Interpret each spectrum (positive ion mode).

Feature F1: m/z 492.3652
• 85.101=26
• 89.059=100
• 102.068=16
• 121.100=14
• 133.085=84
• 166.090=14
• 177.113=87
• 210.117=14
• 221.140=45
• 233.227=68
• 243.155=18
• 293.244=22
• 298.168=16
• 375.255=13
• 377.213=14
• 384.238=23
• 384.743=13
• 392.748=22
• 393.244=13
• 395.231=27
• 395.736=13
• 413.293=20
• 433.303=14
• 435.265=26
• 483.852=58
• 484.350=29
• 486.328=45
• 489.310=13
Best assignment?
Low-mass fragments fit 121.100 C9H13+, 89.059 C4H9O2+, 85.101 C6H13+. Often a marker: 89.059 (polyethylene glycol unit); isomers are possible. No formula scored well. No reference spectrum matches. tR 6.8 min.

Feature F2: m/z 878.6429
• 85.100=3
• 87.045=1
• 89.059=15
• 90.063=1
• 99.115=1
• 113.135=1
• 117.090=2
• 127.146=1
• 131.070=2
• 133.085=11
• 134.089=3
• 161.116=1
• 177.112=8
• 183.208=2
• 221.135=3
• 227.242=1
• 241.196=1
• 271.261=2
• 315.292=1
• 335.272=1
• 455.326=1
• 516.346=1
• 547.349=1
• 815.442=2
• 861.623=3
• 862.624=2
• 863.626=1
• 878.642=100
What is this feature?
Tentative composition C43H92NO16+. tR 6.8 min.
Candidates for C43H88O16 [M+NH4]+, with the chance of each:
0.36 CCCCCCCCCCCCCOCCOCCOCCOCCOCCOCCOCCOCCOCCOCCOCCOCCOCCOCCOCCO
0.07 CC(C)CCCCCCCCCCOCCOCCOCCOCCOCCOCCOCCOCCOCCOCCOCCOCCOCCOCCOCCO
0.57 not listed
Peaks:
85.100 = C6H13+
87.045 = C4H7O2+
89.059 = C4H9O2+
117.090 = C6H13O2+
131.070 = C6H11O3+
133.085 = C6H13O3+
241.196 = C18H25+
271.261 = C17H35O2+
335.272 = C25H35+
878.642 = C43H92NO16+ (precursor)

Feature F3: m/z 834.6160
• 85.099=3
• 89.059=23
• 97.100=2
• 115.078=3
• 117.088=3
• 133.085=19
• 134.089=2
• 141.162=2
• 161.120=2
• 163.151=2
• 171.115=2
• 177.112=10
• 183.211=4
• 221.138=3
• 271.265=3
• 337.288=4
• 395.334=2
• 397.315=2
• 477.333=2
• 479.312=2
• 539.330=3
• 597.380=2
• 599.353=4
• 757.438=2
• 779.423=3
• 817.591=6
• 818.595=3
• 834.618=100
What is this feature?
Tentative composition C41H88NO15+. tR 6.8 min.
Candidates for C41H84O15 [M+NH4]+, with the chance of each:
0.32 CCCCCCCCCCCCCOCCOCCOCCOCCOCCOCCOCCOCCOCCOCCOCCOCCOCCOCCO
0.05 CC(C)CCCCCCCCCCOCCOCCOCCOCCOCCOCCOCCOCCOCCOCCOCCOCCOCCOCCO
0.63 not listed
Peaks:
89.059 = C4H9O2+
97.100 = C7H13+
133.085 = C6H13O3+
183.211 = C13H27+
221.138 = C10H21O5+
337.288 = C25H37+
817.591 = C41H85O15+ (loss of NH3)
834.618 = C41H88NO15+ (precursor)

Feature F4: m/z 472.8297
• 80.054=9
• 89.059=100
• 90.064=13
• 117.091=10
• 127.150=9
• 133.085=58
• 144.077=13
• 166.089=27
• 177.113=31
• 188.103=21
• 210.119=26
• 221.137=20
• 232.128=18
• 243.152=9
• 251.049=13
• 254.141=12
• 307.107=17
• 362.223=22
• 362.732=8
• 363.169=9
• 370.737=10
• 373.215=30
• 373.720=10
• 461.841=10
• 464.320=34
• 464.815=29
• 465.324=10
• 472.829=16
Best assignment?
Low-mass fragments fit 89.059 C4H9O2+. Often a marker: 89.059 (polyethylene glycol unit); isomers are possible. No formula scored well. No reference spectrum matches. tR 6.8 min.

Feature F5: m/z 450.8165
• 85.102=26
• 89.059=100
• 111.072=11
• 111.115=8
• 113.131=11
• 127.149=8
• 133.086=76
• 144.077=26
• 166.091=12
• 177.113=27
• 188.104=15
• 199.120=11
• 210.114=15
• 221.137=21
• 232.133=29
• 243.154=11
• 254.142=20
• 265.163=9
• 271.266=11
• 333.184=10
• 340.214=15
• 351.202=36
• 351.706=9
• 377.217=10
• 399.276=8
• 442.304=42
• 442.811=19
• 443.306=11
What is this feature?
Low-mass fragments fit 133.086 C6H13O3+, 127.149 C9H19+, 89.059 C4H9O2+, 85.102 C6H13+. Often a marker: 133.086 (polyethylene glycol unit), 89.059 (polyethylene glycol unit); isomers are possible. No formula scored well. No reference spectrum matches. tR 6.8 min.

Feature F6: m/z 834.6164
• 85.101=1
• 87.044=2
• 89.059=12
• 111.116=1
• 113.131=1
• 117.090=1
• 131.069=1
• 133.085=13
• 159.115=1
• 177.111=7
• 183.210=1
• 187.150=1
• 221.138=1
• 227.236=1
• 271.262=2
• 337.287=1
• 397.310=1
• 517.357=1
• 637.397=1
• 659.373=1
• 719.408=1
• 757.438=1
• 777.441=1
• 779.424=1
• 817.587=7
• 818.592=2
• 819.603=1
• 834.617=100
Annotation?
Tentative composition C41H88NO15+. tR 6.8 min.
Candidates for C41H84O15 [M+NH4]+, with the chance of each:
0.32 CCCCCCCCCCCCCOCCOCCOCCOCCOCCOCCOCCOCCOCCOCCOCCOCCOCCOCCO
0.05 CC(C)CCCCCCCCCCOCCOCCOCCOCCOCCOCCOCCOCCOCCOCCOCCOCCOCCOCCO
0.63 not listed
Peaks:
85.101 = C6H13+
87.044 = C4H7O2+
89.059 = C4H9O2+
111.116 = C8H15+
113.131 = C8H17+
133.085 = C6H13O3+
183.210 = C13H27+
221.138 = C10H21O5+
227.236 = C15H31O+
271.262 = C17H35O2+
337.287 = C25H37+
397.310 = C27H41O2+
817.587 = C41H85O15+ (loss of NH3)
834.617 = C41H88NO15+ (precursor)

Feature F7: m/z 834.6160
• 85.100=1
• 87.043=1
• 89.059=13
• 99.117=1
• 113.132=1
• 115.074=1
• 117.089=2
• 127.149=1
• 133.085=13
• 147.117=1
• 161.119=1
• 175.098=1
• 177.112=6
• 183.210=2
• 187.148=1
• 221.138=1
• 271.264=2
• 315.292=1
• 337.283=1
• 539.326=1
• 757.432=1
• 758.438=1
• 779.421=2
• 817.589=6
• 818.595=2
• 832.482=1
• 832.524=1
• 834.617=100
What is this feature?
Tentatively CCCCCCCCCCCCCOCCOCCOCCOCCOCCOCCOCCOCCOCCOCCOCCOCCOCCOCCO or a related isomer (C41H84O15, [M+NH4]+). Class: Organooxygen compounds. tR 6.8 min.
Candidates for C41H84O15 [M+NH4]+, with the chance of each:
0.37 CCCCCCCCCCCCCOCCOCCOCCOCCOCCOCCOCCOCCOCCOCCOCCOCCOCCOCCO
0.05 CC(C)CCCCCCCCCCOCCOCCOCCOCCOCCOCCOCCOCCOCCOCCOCCOCCOCCOCCO
0.58 not listed
Peaks:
85.100 = C6H13+
87.043 = C4H7O2+
89.059 = C4H9O2+
99.117 = C7H15+
113.132 = C8H17+
133.085 = C6H13O3+
147.117 = C11H15+
183.210 = C13H27+
187.148 = C14H19+
221.138 = C10H21O5+
271.264 = C17H35O2+
817.589 = C41H85O15+ (loss of NH3)
834.617 = C41H88NO15+ (precursor)

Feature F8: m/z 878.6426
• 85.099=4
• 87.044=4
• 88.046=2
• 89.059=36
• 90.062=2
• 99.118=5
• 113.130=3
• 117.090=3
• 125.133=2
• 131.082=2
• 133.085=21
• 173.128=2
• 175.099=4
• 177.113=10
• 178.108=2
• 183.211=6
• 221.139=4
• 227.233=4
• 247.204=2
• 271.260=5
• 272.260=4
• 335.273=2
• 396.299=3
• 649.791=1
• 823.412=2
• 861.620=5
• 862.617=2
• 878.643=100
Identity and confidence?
Tentative composition C43H92NO16+. tR 6.8 min.
Candidates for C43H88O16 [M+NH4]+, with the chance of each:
0.36 CCCCCCCCCCCCCOCCOCCOCCOCCOCCOCCOCCOCCOCCOCCOCCOCCOCCOCCOCCO
0.07 CC(C)CCCCCCCCCCOCCOCCOCCOCCOCCOCCOCCOCCOCCOCCOCCOCCOCCOCCOCCO
0.57 not listed
Peaks:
87.044 = C4H7O2+
89.059 = C4H9O2+
117.090 = C6H13O2+
133.085 = C6H13O3+
183.211 = C13H27+
221.139 = C10H21O5+
247.204 = C17H27O+
335.273 = C25H35+
878.643 = C43H92NO16+ (precursor)

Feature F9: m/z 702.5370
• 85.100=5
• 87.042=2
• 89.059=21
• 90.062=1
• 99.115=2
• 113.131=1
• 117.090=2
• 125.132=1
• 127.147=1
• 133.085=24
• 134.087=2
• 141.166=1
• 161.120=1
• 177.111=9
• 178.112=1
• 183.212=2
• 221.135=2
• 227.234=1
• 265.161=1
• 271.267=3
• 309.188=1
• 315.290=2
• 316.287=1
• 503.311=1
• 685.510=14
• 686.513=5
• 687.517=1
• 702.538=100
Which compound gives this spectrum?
Tentatively CCCCCCCCCCCCCOCCOCCOCCOCCOCCOCCOCCOCCOCCOCCOCCO or a related isomer (C35H72O12, [M+NH4]+). Class: Organooxygen compounds. tR 6.8 min.
Candidates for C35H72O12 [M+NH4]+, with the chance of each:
0.41 CCCCCCCCCCCCCOCCOCCOCCOCCOCCOCCOCCOCCOCCOCCOCCO
0.07 CC(C)CCCCCCCCCCOCCOCCOCCOCCOCCOCCOCCOCCOCCOCCOCCO
0.52 not listed
Peaks:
85.100 = C6H13+
89.059 = C4H9O2+
117.090 = C6H13O2+
133.085 = C6H13O3+
309.188 = C14H29O7+
315.290 = C19H39O3+
685.510 = C35H73O12+ (loss of NH3)
702.538 = C35H76NO12+ (precursor)

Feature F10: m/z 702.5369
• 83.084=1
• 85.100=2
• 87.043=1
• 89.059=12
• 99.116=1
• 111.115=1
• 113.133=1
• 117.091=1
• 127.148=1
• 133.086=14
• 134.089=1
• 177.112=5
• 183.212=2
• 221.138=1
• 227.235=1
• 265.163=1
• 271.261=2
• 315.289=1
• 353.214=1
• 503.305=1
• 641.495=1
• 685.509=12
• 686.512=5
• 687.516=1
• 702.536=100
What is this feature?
Tentatively CCCCCCCCCCCCCOCCOCCOCCOCCOCCOCCOCCOCCOCCOCCOCCO or a related isomer (C35H72O12, [M+NH4]+). Class: Organooxygen compounds. tR 6.9 min.
Candidates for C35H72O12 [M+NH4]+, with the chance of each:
0.41 CCCCCCCCCCCCCOCCOCCOCCOCCOCCOCCOCCOCCOCCOCCOCCO
0.07 CC(C)CCCCCCCCCCOCCOCCOCCOCCOCCOCCOCCOCCOCCOCCOCCO
0.52 not listed
Peaks:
83.084 = C6H11+
85.100 = C6H13+
89.059 = C4H9O2+
113.133 = C8H17+
117.091 = C6H13O2+
127.148 = C9H19+
133.086 = C6H13O3+
221.138 = C10H21O5+
227.235 = C15H31O+
265.163 = C12H25O6+
271.261 = C17H35O2+
315.289 = C19H39O3+
503.305 = C22H47O12+
685.509 = C35H73O12+ (loss of NH3)
702.536 = C35H76NO12+ (precursor)

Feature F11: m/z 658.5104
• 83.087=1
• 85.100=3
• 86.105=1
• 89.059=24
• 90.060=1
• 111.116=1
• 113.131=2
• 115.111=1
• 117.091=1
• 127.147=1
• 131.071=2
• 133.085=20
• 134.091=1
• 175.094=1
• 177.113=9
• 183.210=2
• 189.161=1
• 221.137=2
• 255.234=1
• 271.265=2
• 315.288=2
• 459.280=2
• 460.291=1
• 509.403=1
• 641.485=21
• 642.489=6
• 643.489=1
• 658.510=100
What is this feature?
Tentatively C13-Alcohol-10-ethoxylate, CCCCCCCCCCCCCOCCOCCOCCOCCOCCOCCOCCOCCOCCOCCO or a related isomer (C33H68O11, [M+NH4]+). Class: Organooxygen compounds. tR 6.9 min.
Candidates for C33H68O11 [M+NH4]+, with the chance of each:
0.40 C13-Alcohol-10-ethoxylate, CCCCCCCCCCCCCOCCOCCOCCOCCOCCOCCOCCOCCOCCOCCO
0.07 CC(C)CCCCCCCCCCOCCOCCOCCOCCOCCOCCOCCOCCOCCOCCO
0.53 not listed
Peaks:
85.100 = C6H13+
89.059 = C4H9O2+
115.111 = C7H15O+
117.091 = C6H13O2+
127.147 = C9H19+
131.071 = C6H11O3+
133.085 = C6H13O3+
183.210 = C13H27+
221.137 = C10H21O5+
315.288 = C19H39O3+
459.280 = C20H43O11+
641.485 = C33H69O11+ (loss of NH3)
658.510 = C33H72NO11+ (precursor)

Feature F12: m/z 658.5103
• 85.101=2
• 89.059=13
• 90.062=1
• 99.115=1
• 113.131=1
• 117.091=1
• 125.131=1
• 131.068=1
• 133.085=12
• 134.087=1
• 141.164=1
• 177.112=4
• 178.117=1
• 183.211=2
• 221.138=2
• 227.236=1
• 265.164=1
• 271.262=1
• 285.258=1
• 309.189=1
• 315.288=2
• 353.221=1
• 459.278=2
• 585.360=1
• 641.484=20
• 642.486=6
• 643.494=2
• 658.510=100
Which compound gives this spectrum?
Tentatively C13-Alcohol-10-ethoxylate, CCCCCCCCCCCCCOCCOCCOCCOCCOCCOCCOCCOCCOCCOCCO or a related isomer (C33H68O11, [M+NH4]+). Class: Organooxygen compounds. tR 6.9 min.
Candidates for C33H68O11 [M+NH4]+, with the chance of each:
0.40 C13-Alcohol-10-ethoxylate, CCCCCCCCCCCCCOCCOCCOCCOCCOCCOCCOCCOCCOCCOCCO
0.07 CC(C)CCCCCCCCCCOCCOCCOCCOCCOCCOCCOCCOCCOCCOCCO
0.53 not listed
Peaks:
85.101 = C6H13+
89.059 = C4H9O2+
133.085 = C6H13O3+
183.211 = C13H27+
221.138 = C10H21O5+
227.236 = C15H31O+
271.262 = C17H35O2+
315.288 = C19H39O3+
459.278 = C20H43O11+
641.484 = C33H69O11+ (loss of NH3)
658.510 = C33H72NO11+ (precursor)

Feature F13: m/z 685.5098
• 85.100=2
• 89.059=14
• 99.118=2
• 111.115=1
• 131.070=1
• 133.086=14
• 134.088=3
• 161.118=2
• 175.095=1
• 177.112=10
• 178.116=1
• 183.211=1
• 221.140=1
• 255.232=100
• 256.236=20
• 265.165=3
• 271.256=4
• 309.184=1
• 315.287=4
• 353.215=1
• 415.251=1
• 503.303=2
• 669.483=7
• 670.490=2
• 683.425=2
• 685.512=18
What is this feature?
Likely formula C35H72O12 ([M+H]+, ion C35H73O12+). Class: Organooxygen compounds. tR 6.9 min.
Candidates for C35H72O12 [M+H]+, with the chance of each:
0.32 CCCCCCCCCCCCCOCCOCCOCCOCCOCCOCCOCCOCCOCCOCCOCCO
0.68 not listed
Peaks:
89.059 = C4H9O2+
133.086 = C6H13O3+
255.232 = C16H31O2+
685.512 = C35H73O12+ (precursor)

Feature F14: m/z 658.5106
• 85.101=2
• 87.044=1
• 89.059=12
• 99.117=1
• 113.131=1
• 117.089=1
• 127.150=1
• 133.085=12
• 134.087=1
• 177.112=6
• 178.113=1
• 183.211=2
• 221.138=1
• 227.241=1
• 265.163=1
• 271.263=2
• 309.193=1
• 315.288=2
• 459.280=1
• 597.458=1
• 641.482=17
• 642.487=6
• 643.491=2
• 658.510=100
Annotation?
Tentatively C13-Alcohol-10-ethoxylate, CCCCCCCCCCCCCOCCOCCOCCOCCOCCOCCOCCOCCOCCOCCO or a related isomer (C33H68O11, [M+NH4]+). Class: Organooxygen compounds. tR 6.9 min.
Candidates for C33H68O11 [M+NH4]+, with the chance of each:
0.40 C13-Alcohol-10-ethoxylate, CCCCCCCCCCCCCOCCOCCOCCOCCOCCOCCOCCOCCOCCOCCO
0.07 CC(C)CCCCCCCCCCOCCOCCOCCOCCOCCOCCOCCOCCOCCOCCO
0.53 not listed
Peaks:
85.101 = C6H13+
87.044 = C4H7O2+
89.059 = C4H9O2+
99.117 = C7H15+
133.085 = C6H13O3+
183.211 = C13H27+
221.138 = C10H21O5+
271.263 = C17H35O2+
315.288 = C19H39O3+
459.280 = C20H43O11+
641.482 = C33H69O11+ (loss of NH3)
658.510 = C33H72NO11+ (precursor)

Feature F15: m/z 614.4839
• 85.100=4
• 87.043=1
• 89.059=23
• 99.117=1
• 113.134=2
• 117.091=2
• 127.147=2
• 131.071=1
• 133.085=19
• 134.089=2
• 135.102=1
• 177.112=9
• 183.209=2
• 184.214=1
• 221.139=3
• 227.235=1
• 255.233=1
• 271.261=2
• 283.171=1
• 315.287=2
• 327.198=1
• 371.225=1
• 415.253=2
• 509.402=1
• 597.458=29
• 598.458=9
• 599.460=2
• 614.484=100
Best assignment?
Tentatively CCCCCCCCCCCCCOCCOCCOCCOCCOCCOCCOCCOCCOCCO or a related isomer (C31H64O10, [M+NH4]+). Class: Organooxygen compounds. tR 6.9 min.
Candidates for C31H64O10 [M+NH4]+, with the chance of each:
0.37 CCCCCCCCCCCCCOCCOCCOCCOCCOCCOCCOCCOCCOCCO
0.06 CC(C)CCCCCCCCCCOCCOCCOCCOCCOCCOCCOCCOCCOCCO
0.04 CCCCCCCCCCC(C)COCCOCCOCCOCCOCCOCCOCCOCCOCCO
0.53 not listed
Peaks:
85.100 = C6H13+
87.043 = C4H7O2+
89.059 = C4H9O2+
99.117 = C7H15+
117.091 = C6H13O2+
127.147 = C9H19+
131.071 = C6H11O3+
133.085 = C6H13O3+
135.102 = C6H15O3+
221.139 = C10H21O5+
227.235 = C15H31O+
271.261 = C17H35O2+
315.287 = C19H39O3+
415.253 = C18H39O10+
597.458 = C31H65O10+ (loss of NH3)
614.484 = C31H68NO10+ (precursor)

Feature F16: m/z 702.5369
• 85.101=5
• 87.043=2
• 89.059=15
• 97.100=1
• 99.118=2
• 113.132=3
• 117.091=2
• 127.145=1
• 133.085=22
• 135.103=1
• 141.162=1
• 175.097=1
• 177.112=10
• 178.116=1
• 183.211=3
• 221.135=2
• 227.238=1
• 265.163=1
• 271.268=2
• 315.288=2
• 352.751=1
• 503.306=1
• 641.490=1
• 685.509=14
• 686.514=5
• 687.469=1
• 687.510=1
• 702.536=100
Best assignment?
Tentatively CCCCCCCCCCCCCOCCOCCOCCOCCOCCOCCOCCOCCOCCOCCOCCO or a related isomer (C35H72O12, [M+NH4]+). Class: Organooxygen compounds. tR 6.9 min.
Candidates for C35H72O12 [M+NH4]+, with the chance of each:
0.41 CCCCCCCCCCCCCOCCOCCOCCOCCOCCOCCOCCOCCOCCOCCOCCO
0.07 CC(C)CCCCCCCCCCOCCOCCOCCOCCOCCOCCOCCOCCOCCOCCOCCO
0.52 not listed
Peaks:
85.101 = C6H13+
87.043 = C4H7O2+
89.059 = C4H9O2+
113.132 = C8H17+
117.091 = C6H13O2+
133.085 = C6H13O3+
183.211 = C13H27+
315.288 = C19H39O3+
685.509 = C35H73O12+ (loss of NH3)
702.536 = C35H76NO12+ (precursor)

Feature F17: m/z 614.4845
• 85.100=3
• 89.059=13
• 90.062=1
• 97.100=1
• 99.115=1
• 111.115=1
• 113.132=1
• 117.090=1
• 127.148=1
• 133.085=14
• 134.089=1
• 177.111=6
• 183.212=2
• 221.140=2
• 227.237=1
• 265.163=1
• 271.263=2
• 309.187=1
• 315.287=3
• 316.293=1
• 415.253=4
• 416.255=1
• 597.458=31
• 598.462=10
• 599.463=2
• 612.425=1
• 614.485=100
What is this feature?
Tentatively CCCCCCCCCCCCCOCCOCCOCCOCCOCCOCCOCCOCCOCCO or a related isomer (C31H64O10, [M+NH4]+). Class: Organooxygen compounds. tR 6.9 min.
Candidates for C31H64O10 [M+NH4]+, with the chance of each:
0.37 CCCCCCCCCCCCCOCCOCCOCCOCCOCCOCCOCCOCCOCCO
0.06 CC(C)CCCCCCCCCCOCCOCCOCCOCCOCCOCCOCCOCCOCCO
0.04 CCCCCCCCCCC(C)COCCOCCOCCOCCOCCOCCOCCOCCOCCO
0.53 not listed
Peaks:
85.100 = C6H13+
89.059 = C4H9O2+
113.132 = C8H17+
133.085 = C6H13O3+
271.263 = C17H35O2+
315.287 = C19H39O3+
415.253 = C18H39O10+
597.458 = C31H65O10+ (loss of NH3)
614.485 = C31H68NO10+ (precursor)

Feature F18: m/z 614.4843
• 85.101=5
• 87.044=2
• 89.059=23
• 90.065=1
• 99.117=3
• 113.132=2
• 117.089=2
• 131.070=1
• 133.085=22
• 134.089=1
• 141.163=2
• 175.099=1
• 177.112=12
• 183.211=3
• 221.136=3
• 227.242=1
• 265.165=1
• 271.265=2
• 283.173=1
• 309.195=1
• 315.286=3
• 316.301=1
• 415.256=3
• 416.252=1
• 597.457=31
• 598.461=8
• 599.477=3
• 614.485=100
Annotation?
Tentatively CCCCCCCCCCCCCOCCOCCOCCOCCOCCOCCOCCOCCOCCO or a related isomer (C31H64O10, [M+NH4]+). Class: Organooxygen compounds. tR 6.9 min.
Candidates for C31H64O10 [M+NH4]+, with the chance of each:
0.37 CCCCCCCCCCCCCOCCOCCOCCOCCOCCOCCOCCOCCOCCO
0.06 CC(C)CCCCCCCCCCOCCOCCOCCOCCOCCOCCOCCOCCOCCO
0.04 CCCCCCCCCCC(C)COCCOCCOCCOCCOCCOCCOCCOCCOCCO
0.53 not listed
Peaks:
85.101 = C6H13+
87.044 = C4H7O2+
89.059 = C4H9O2+
99.117 = C7H15+
113.132 = C8H17+
133.085 = C6H13O3+
141.163 = C10H21+
183.211 = C13H27+
221.136 = C10H21O5+
597.457 = C31H65O10+ (loss of NH3)
614.485 = C31H68NO10+ (precursor)

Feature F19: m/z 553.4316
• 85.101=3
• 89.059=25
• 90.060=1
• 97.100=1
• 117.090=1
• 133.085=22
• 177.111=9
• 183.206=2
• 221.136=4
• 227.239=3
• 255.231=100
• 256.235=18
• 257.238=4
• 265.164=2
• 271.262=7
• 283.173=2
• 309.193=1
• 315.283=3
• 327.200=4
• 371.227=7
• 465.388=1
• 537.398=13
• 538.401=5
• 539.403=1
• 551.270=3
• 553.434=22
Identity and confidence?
Likely formula C29H60O9 ([M+H]+, ion C29H61O9+). Class: Organooxygen compounds. tR 6.9 min.
Candidates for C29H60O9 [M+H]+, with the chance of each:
0.42 CCCCCCCCCCCCCOCCOCCOCCOCCOCCOCCOCCOCCO
0.58 not listed
Peaks:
89.059 = C4H9O2+
133.085 = C6H13O3+
255.231 = C16H31O2+
271.262 = C17H35O2+
371.227 = C16H35O9+
537.398 = C28H57O9+ (loss of CH4)
553.434 = C29H61O9+ (precursor)

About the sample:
Sample origin: Homo sapiens
Instrument: maXis
Study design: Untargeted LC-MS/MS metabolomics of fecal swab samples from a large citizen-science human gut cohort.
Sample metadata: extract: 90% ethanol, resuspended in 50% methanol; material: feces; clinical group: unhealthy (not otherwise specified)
Title: AmericanGut3K dataset
Tags: Fecal
